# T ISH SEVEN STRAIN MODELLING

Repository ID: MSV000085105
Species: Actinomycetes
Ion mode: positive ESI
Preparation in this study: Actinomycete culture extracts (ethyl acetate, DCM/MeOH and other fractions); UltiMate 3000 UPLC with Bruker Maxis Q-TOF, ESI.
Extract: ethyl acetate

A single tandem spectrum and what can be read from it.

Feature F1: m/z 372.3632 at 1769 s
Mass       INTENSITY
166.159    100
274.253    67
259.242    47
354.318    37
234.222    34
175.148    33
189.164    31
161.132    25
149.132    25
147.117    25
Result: Tentative formulas, best first: C26H46N+ (94% of fragment height). If C26H46N+: assigned ions: 274.253 C19H32N+, 259.242 C19H31+, 234.222 C16H28N+, 189.164 C14H21+, 175.148 C13H19+, 166.159 C11H20N+, 161.132 C12H17+, 149.132 C11H17+, 147.117 C11H15+.
